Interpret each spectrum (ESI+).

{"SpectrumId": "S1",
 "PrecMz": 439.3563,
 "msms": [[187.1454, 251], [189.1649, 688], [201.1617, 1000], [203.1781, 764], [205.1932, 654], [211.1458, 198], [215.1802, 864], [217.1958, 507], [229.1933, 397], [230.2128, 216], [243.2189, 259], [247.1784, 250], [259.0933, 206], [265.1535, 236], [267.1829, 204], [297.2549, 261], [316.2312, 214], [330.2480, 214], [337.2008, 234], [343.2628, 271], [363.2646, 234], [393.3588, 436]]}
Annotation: Tentative composition C30H47O2+. Some main peaks are unassigned, so the spectrum may be mixed. tR 7.7 min.

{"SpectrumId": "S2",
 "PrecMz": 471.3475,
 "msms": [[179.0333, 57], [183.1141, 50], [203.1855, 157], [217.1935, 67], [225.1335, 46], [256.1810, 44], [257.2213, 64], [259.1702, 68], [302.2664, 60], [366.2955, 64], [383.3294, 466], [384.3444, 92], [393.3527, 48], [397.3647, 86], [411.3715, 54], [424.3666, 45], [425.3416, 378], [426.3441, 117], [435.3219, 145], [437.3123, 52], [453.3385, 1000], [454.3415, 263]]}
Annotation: Composition C30H47O4+; not identified further. tR 7.9 min.

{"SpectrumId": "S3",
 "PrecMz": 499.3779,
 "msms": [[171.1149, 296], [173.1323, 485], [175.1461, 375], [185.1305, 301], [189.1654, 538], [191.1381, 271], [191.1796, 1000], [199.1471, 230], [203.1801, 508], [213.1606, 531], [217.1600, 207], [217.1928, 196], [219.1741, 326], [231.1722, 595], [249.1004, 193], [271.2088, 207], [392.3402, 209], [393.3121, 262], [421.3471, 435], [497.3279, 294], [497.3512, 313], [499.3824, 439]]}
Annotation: Composition C32H51O4+; not identified further. tR 7.9 min.

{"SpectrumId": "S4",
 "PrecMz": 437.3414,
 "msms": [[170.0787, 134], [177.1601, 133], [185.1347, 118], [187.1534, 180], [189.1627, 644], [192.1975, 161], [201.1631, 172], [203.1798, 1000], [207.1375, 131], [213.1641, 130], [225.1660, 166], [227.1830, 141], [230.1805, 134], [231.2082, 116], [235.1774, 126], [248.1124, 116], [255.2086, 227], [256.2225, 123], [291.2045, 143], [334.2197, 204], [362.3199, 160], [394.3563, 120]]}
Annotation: Composition C30H45O2+; not identified further. Some main peaks are unassigned, so the spectrum may be mixed. tR 8.2 min.

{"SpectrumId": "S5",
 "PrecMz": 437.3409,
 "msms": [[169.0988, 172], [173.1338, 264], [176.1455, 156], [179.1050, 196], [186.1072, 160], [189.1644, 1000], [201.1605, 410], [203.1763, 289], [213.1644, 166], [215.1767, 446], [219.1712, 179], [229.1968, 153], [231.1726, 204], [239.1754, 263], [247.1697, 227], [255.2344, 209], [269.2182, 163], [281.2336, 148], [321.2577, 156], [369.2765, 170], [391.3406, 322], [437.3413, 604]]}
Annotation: Composition C30H45O2+; not identified further. tR 8.2 min.

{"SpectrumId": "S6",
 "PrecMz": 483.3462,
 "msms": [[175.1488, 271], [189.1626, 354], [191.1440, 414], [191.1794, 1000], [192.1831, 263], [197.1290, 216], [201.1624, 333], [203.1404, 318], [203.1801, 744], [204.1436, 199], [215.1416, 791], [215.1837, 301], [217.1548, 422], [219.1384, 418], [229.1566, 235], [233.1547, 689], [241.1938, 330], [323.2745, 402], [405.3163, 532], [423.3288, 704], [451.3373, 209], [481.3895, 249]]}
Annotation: Composition C31H47O4+; not identified further. tR 8.2 min.

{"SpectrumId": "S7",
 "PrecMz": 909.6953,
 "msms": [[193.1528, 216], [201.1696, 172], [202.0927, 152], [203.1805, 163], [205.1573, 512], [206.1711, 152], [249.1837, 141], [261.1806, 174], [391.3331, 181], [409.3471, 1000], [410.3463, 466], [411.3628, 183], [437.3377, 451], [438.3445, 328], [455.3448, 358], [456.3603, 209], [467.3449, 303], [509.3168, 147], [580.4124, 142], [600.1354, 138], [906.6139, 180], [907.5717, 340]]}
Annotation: Composition C60H93O6+; not identified further. A better scan would help confirm this. tR 8.3 min.

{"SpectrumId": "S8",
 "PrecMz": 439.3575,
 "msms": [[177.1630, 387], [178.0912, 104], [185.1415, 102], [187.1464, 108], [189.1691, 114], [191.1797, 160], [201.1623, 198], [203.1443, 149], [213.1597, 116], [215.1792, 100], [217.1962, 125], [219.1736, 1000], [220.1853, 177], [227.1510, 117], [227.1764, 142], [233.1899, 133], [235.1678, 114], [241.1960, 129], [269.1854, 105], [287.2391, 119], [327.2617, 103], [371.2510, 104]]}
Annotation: Tentative composition C30H47O2+. tR 8.3 min.

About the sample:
Organism: Trachymyrmex septentrionalis fungus garden
Mass spectrometer: maXis
Sample: method: C18 reversed phase, ESI, maXis Q-TOF; extract: dichloromethane/methanol; material: fungus garden
Study: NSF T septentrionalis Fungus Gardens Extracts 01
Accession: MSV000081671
